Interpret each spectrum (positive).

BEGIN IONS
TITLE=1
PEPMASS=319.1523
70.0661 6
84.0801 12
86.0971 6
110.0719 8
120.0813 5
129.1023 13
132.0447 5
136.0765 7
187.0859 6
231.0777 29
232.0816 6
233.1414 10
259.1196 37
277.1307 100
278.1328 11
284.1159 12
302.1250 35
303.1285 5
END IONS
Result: Losses from the precursor: NH3 to 302.1250, H2O + NH3 to 284.1159. Fragments with one fitting formula: 136.0765 C8H10NO+, 120.0813 C8H10N+, 86.0971 C5H12N+, 84.0801 C5H10N+, 70.0661 C4H8N+. Elutes at 3.6 min.

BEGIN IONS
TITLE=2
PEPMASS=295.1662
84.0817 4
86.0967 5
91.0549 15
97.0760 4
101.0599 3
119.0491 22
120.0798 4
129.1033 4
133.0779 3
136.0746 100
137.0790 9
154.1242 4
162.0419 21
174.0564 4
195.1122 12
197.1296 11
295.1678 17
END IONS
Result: The ion is C15H23N2O4+. Elutes at 3.6 min.

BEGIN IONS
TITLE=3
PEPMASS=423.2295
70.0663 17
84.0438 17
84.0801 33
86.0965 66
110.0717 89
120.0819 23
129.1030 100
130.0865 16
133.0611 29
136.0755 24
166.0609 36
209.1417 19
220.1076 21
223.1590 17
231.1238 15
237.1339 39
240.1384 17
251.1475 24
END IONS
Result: Fragments with one fitting formula: 129.1030 C6H13N2O+, 120.0819 C8H10N+, 86.0965 C5H12N+, 84.0801 C5H10N+, 84.0438 C4H6NO+. Commonly read as 120.0819 (phenylalanine immonium), 86.0965 (leucine or isoleucine immonium), 84.0801 (lysine or pipecolate immonium), though other structures fit. Elutes at 3.6 min.

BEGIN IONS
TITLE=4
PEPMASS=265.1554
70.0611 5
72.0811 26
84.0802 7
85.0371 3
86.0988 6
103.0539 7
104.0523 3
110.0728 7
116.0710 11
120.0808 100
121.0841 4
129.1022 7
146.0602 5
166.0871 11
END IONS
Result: C14H21N2O3+; most likely C14H20N2O3 as [M+H]+. No structure assigned. Class: Carboxylic acids and derivatives. Elutes at 3.6 min.
Ranked candidates for C14H20N2O3 [M+H]+: Valylphenylalanine, CC(C)C(N)C(=O)NC(Cc1ccccc1)C(=O)O 10%; not listed 90%
Peak formulas, by exact mass: m/z 166.0871 C9H12NO2+ (loss of C5H9NO); m/z 146.0602 C9H8NO+; m/z 129.1022 C6H13N2O+; m/z 120.0808 C8H10N+; m/z 116.0710 C5H10NO2+; m/z 103.0539 C8H7+; m/z 84.0802 C5H10N+; m/z 72.0811 C4H10N+

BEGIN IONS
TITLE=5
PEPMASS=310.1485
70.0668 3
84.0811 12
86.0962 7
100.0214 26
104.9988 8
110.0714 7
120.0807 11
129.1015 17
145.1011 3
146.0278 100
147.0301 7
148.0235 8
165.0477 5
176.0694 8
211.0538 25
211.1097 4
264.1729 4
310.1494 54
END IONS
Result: C16H24NO3S+; most likely C16H23NO3S as [M+H]+. No structure assigned. A better scan would help confirm this. Elutes at 3.6 min.
Ranked candidates for C16H23NO3S [M+H]+: CCC(C)(C)c1ccc(OCC2NC(C(=O)O)CS2)cc1 21%; Cc1ccc(C(C)(C)C)c(OCC2NC(C(=O)O)CS2)c1 4%; not listed 75%
Peak formulas, by exact mass: m/z 310.1494 precursor; m/z 146.0278 C5H8NO2S+; m/z 120.0807 C8H10N+; m/z 100.0214 C4H6NS+; m/z 86.0962 C5H12N+; m/z 84.0811 C5H10N+

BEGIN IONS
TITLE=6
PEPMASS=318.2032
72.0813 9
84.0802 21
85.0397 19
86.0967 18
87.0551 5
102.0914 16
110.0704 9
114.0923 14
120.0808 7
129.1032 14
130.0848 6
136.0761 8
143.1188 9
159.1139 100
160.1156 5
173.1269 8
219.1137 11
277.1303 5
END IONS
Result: Tentative composition C14H28N3O5+. This ion alone may not settle the call. Elutes at 3.7 min.
Peak formulas, by exact mass: m/z 219.1137 C12H15N2O2+ (loss of C2H13NO3); m/z 159.1139 C7H15N2O2+; m/z 143.1188 C7H15N2O+; m/z 136.0761 C8H10NO+; m/z 129.1032 C6H13N2O+; m/z 120.0808 C8H10N+; m/z 114.0923 C6H12NO+; m/z 102.0914 C5H12NO+; m/z 87.0551 C3H7N2O+; m/z 86.0967 C5H12N+; m/z 85.0397 C3H5N2O+; m/z 84.0802 C5H10N+; m/z 72.0813 C4H10N+

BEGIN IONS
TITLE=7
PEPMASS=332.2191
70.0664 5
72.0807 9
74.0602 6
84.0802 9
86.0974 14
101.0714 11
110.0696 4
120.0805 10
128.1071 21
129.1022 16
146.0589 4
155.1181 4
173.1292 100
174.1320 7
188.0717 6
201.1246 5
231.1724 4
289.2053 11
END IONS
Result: C15H30N3O5+; most likely C15H29N3O5 as [M+H]+. No structure assigned. Elutes at 3.7 min.
Ranked candidates for C15H29N3O5 [M+H]+: Thr-Val-Ile, CCC(C)C(NC(=O)C(NC(=O)C(N)C(C)O)C(C)C)C(=O)O 19%; Thr-Val-Leu, CC(C)CC(NC(=O)C(NC(=O)C(N)C(C)O)C(C)C)C(=O)O 17%; not listed 64%
Peak formulas, by exact mass: m/z 201.1246 C9H17N2O3+; m/z 173.1292 C8H17N2O2+; m/z 155.1181 C8H15N2O+; m/z 129.1022 C6H13N2O+; m/z 128.1071 C7H14NO+; m/z 120.0805 C8H10N+; m/z 101.0714 C4H9N2O+; m/z 86.0974 C5H12N+; m/z 84.0802 C5H10N+; m/z 74.0602 C3H8NO+; m/z 72.0807 C4H10N+

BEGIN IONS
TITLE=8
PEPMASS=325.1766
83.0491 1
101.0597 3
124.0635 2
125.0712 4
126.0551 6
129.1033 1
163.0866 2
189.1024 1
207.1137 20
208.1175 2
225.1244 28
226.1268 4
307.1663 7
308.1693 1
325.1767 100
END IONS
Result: C16H25N2O5+; most likely C16H24N2O5 as [M+H]+. No structure assigned. A better scan would help confirm this. Elutes at 3.8 min.
Peak formulas, by exact mass: m/z 325.1767 precursor; m/z 307.1663 C16H23N2O4+ (loss of H2O); m/z 225.1244 C11H17N2O3+; m/z 207.1137 C11H15N2O2+; m/z 189.1024 C11H13N2O+; m/z 163.0866 C9H11N2O+; m/z 129.1033 C6H13N2O+; m/z 126.0551 C6H8NO2+; m/z 125.0712 C6H9N2O+; m/z 101.0597 C5H9O2+; m/z 83.0491 C5H7O+

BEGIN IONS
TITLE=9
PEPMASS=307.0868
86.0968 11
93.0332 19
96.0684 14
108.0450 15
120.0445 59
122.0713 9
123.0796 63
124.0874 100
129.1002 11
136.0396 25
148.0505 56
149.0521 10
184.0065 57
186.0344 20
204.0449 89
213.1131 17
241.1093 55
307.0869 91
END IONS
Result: Likely Cc1cc(C)nc(NS(=O)(=O)c2ccc(NC=O)cc2)n1 (C13H14N4O3S, [M+H]+). Class: Benzene and substituted derivatives. Elutes at 3.8 min.
Ranked candidates for C13H14N4O3S [M+H]+: Cc1cc(C)nc(NS(=O)(=O)c2ccc(NC=O)cc2)n1 72%; not listed 28%
Peak formulas, by exact mass: m/z 307.0869 precursor; m/z 241.1093 C13H13N4O+ (loss of H2O2S); m/z 213.1131 C12H13N4+ (loss of CH2O3S); m/z 204.0449 C6H10N3O3S+; m/z 186.0344 C6H8N3O2S+; m/z 184.0065 C7H6NO3S+; m/z 148.0505 C7H6N3O+; m/z 136.0396 C7H6NO2+; m/z 124.0874 C6H10N3+; m/z 123.0796 C6H9N3+•; m/z 122.0713 C6H8N3+; m/z 120.0445 C7H6NO+; m/z 108.0450 C6H6NO+; m/z 93.0332 C6H5O+

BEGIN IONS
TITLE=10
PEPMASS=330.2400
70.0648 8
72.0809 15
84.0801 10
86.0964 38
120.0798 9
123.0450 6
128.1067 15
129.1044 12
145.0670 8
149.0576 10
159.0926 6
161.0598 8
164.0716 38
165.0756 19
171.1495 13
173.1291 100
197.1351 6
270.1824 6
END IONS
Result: C16H32N3O4+; most likely C16H31N3O4 as [M+H]+. No structure assigned. A better scan would help confirm this. Elutes at 3.9 min.
Ranked candidates for C16H31N3O4 [M+H]+: Val-Val-Ile, CCC(C)C(NC(=O)C(NC(=O)C(N)C(C)C)C(C)C)C(=O)O 27%; Val-Val-Leu, CC(C)CC(NC(=O)C(NC(=O)C(N)C(C)C)C(C)C)C(=O)O 8%; not listed 65%
Peak formulas, by exact mass: m/z 270.1824 C13H24N3O3+ (loss of C3H8O); m/z 173.1291 C8H17N2O2+; m/z 171.1495 C9H19N2O+; m/z 164.0716 C9H10NO2+; m/z 161.0598 C10H9O2+; m/z 159.0926 C10H11N2+; m/z 128.1067 C7H14NO+; m/z 123.0450 C7H7O2+; m/z 86.0964 C5H12N+; m/z 84.0801 C5H10N+; m/z 72.0809 C4H10N+; m/z 70.0648 C4H8N+

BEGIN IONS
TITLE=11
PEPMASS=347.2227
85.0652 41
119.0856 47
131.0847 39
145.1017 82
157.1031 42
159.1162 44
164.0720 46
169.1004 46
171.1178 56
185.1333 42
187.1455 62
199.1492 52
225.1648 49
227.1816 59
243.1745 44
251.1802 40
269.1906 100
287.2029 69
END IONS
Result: C21H31O4+; most likely C21H30O4 as [M+H]+. No structure assigned. Elutes at 4.0 min.
Peak formulas, by exact mass: m/z 287.2029 C19H27O2+ (loss of C2H4O2); m/z 269.1906 C19H25O+ (loss of C2H6O3); m/z 251.1802 C19H23+ (loss of C2H8O4); m/z 243.1745 C17H23O+; m/z 225.1648 C17H21+; m/z 199.1492 C15H19+; m/z 185.1333 C14H17+; m/z 171.1178 C13H15+; m/z 145.1017 C11H13+; m/z 119.0856 C9H11+; m/z 85.0652 C5H9O+

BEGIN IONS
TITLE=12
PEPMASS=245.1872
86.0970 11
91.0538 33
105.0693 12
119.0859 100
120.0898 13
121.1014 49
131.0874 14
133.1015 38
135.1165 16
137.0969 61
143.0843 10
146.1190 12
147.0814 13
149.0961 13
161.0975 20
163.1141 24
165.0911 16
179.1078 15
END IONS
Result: Fragments with one fitting formula: 137.0969 C9H13O+, 135.1165 C10H15+, 121.1014 C9H13+, 86.0970 C5H12N+. Candidate ion formulas, none certain: C12H25N2O3+ (66% of fragment height). Elutes at 4.0 min.

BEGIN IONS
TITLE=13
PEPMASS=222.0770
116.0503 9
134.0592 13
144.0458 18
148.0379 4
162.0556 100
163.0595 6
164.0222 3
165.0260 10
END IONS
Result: C11H12NO4+; most likely C11H11NO4 as [M+H]+. No structure assigned. A better scan would help confirm this. Elutes at 4.1 min.
Ranked candidates for C11H11NO4 [M+H]+: Methyl 5-hydroxyoxindole-3-acetate, COC(=O)CC1C(=O)Nc2ccc(O)cc21 10%; 3,5-dihydroxy-3-(2-oxopropyl)-1H-indol-2-one, CC(=O)CC1(O)C(=O)Nc2ccc(O)cc21 4%; not listed 86%
Peak formulas, by exact mass: m/z 162.0556 C9H8NO2+ (loss of C2H4O2); m/z 144.0458 C9H6NO+ (loss of C2H6O3); m/z 116.0503 C8H6N+

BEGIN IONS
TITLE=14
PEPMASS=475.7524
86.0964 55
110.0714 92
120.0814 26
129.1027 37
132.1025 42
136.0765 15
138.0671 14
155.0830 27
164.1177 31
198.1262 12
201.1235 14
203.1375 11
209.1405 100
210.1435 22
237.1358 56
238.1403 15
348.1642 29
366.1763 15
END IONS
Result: Fragments with one fitting formula: 136.0765 C8H10NO+, 132.1025 C6H14NO2+, 120.0814 C8H10N+, 110.0714 C5H8N3+, 86.0964 C5H12N+. Commonly read as 136.0765 (tyrosine immonium), 120.0814 (phenylalanine immonium), 110.0714 (histidine immonium), though other structures fit. Elutes at 4.1 min.

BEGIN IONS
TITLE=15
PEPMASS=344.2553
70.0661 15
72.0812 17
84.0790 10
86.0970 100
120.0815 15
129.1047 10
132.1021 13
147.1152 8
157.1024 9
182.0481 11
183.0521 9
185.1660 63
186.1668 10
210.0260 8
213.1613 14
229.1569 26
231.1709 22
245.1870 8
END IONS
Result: C17H34N3O4+; most likely C17H33N3O4 as [M+H]+. No structure assigned. A better scan would help confirm this. Elutes at 4.1 min.
Peak formulas, by exact mass: m/z 245.1870 C12H25N2O3+ (loss of C5H9NO); m/z 231.1709 C11H23N2O3+; m/z 229.1569 C14H19N3+•; m/z 213.1613 C11H21N2O2+; m/z 185.1660 C10H21N2O+; m/z 157.1024 C12H13+; m/z 132.1021 C6H14NO2+; m/z 120.0815 C8H10N+; m/z 86.0970 C5H12N+; m/z 72.0812 C4H10N+; m/z 70.0661 C4H8N+

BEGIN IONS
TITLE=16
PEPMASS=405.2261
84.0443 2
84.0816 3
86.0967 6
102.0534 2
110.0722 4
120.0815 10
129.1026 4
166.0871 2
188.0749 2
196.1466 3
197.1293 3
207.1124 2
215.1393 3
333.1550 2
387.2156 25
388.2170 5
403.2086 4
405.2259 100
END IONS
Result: Losses from the precursor: H2O to 387.2156. Fragments with one fitting formula: 120.0815 C8H10N+, 86.0967 C5H12N+, 84.0816 C5H10N+, 84.0443 C4H6NO+. Commonly read as 120.0815 (phenylalanine immonium), 86.0967 (leucine or isoleucine immonium), though other structures fit. Candidate ion formulas, none certain: C18H33N2O8+ (80% of fragment height). Elutes at 4.1 min.

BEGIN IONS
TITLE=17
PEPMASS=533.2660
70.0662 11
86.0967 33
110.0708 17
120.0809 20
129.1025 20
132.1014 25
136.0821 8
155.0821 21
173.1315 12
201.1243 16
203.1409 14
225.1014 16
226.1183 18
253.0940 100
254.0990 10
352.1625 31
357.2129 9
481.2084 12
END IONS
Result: Fragments with one fitting formula: 120.0809 C8H10N+, 110.0708 C5H8N3+, 86.0967 C5H12N+, 70.0662 C4H8N+. Commonly read as 120.0809 (phenylalanine immonium), 110.0708 (histidine immonium), 86.0967 (leucine or isoleucine immonium), though other structures fit. Elutes at 4.1 min.

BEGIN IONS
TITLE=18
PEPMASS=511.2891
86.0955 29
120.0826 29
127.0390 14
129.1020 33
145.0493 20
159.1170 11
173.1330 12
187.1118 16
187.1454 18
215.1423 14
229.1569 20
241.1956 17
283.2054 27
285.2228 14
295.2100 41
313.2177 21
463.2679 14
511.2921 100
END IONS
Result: Tentative composition C23H39N6O7+. The call may need more than this one scan. Elutes at 4.2 min.
Peak formulas, by exact mass: m/z 511.2921 precursor; m/z 463.2679 C22H35N6O5+ (loss of CH4O2); m/z 295.2100 C10H27N6O4+; m/z 241.1956 C18H25+; m/z 229.1569 C14H19N3+•; m/z 215.1423 C13H17N3+•; m/z 187.1454 C9H19N2O2+; m/z 187.1118 C13H15O+; m/z 173.1330 C13H17+; m/z 159.1170 C12H15+; m/z 145.0493 C6H9O4+; m/z 129.1020 C6H13N2O+; m/z 127.0390 C6H7O3+

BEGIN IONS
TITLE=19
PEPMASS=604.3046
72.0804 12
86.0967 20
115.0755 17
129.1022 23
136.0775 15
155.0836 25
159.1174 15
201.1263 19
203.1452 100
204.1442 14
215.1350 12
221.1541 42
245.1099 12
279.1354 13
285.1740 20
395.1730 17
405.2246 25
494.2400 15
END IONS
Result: Fragments with one fitting formula: 159.1174 C12H15+, 86.0967 C5H12N+, 72.0804 C4H10N+. Commonly read as 86.0967 (leucine or isoleucine immonium), though other structures fit. Elutes at 4.2 min.

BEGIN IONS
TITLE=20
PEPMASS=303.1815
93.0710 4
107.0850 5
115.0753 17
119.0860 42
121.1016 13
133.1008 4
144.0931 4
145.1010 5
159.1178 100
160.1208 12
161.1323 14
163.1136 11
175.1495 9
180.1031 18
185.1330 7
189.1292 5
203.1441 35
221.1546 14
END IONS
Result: C15H27O6+; most likely C15H26O6 as [M+H]+. No structure assigned. Elutes at 4.2 min.
Peak formulas, by exact mass: m/z 221.1546 C14H21O2+ (loss of CH6O4); m/z 203.1441 C14H19O+; m/z 185.1330 C14H17+; m/z 175.1495 C13H19+; m/z 161.1323 C12H17+; m/z 159.1178 C12H15+; m/z 145.1010 C11H13+; m/z 133.1008 C10H13+; m/z 121.1016 C9H13+; m/z 119.0860 C9H11+; m/z 115.0753 C6H11O2+; m/z 107.0850 C8H11+; m/z 93.0710 C7H9+

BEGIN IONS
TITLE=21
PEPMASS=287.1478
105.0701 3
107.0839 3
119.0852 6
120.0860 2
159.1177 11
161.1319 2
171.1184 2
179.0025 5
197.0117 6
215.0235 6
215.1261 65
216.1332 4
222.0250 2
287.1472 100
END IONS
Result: Fragments with one fitting formula: 159.1177 C12H15+, 119.0852 C9H11+. Elutes at 4.2 min.

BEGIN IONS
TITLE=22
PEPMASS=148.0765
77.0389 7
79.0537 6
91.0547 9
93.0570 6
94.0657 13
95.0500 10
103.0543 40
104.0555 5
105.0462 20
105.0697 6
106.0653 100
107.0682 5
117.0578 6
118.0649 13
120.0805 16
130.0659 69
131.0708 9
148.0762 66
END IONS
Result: Likely O=C1CCc2ccccc2N1 (C9H9NO, [M+H]+). Class: Quinolines and derivatives. Elutes at 4.3 min.
Ranked candidates for C9H9NO [M+H]+: O=C1CCc2ccccc2N1 81%; not listed 19%
Peak formulas, by exact mass: m/z 148.0762 precursor; m/z 130.0659 C9H8N+ (loss of H2O); m/z 120.0805 C8H10N+ (loss of CO); m/z 118.0649 C8H8N+ (loss of CH2O); m/z 106.0653 C7H8N+ (loss of C2H2O); m/z 105.0697 C8H9+ (loss of HNCO); m/z 103.0543 C8H7+ (loss of CH3NO); m/z 95.0500 C6H7O+ (loss of C3H3N); m/z 94.0657 C6H8N+ (loss of C3H2O); m/z 91.0547 C7H7+ benzyl/tropylium; m/z 79.0537 C6H7+ (loss of C3H3NO); m/z 77.0389 C6H5+ phenyl

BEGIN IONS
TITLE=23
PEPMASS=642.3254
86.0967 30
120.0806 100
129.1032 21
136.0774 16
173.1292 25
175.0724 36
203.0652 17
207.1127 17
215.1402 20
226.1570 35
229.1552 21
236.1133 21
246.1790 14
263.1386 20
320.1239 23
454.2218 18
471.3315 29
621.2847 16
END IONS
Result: Fragments with one fitting formula: 129.1032 C6H13N2O+, 120.0806 C8H10N+, 86.0967 C5H12N+. Commonly read as 120.0806 (phenylalanine immonium), 86.0967 (leucine or isoleucine immonium), though other structures fit. Elutes at 4.3 min.

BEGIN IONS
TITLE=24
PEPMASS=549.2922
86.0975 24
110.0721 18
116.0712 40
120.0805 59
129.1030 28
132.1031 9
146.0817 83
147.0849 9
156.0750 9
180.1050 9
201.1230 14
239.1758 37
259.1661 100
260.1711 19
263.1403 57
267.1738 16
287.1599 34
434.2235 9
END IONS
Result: Tentative composition C27H41N4O8+. Elutes at 4.4 min.
Peak formulas, by exact mass: m/z 287.1599 C13H23N2O5+; m/z 263.1403 C14H19N2O3+; m/z 259.1661 C12H23N2O4+; m/z 239.1758 C13H23N2O2+; m/z 201.1230 C9H17N2O3+; m/z 146.0817 C6H12NO3+; m/z 132.1031 C6H14NO2+; m/z 129.1030 C6H13N2O+; m/z 120.0805 C8H10N+; m/z 116.0712 C5H10NO2+; m/z 110.0721 C5H8N3+; m/z 86.0975 C5H12N+

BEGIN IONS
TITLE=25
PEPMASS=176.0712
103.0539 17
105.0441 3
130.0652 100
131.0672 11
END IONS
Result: Likely Indole-3-acetic acid, O=C(O)Cc1c[nH]c2ccccc12 (C10H9NO2, [M+H]+). Elutes at 4.4 min.
Ranked candidates for C10H9NO2 [M+H]+: Indole-3-acetic acid, O=C(O)Cc1c[nH]c2ccccc12 71%; not listed 29%
Peak formulas, by exact mass: m/z 130.0652 C9H8N+ indolylmethyl (quinolinium); m/z 103.0539 C8H7+ (loss of C2H3NO2)

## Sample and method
Organism or sample type: Rattus norvegicus
Mass spectrometer: impact
Material: cecal content
Method: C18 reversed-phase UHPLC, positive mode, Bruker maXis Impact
Tags: GNPS, Metabolomics
Repository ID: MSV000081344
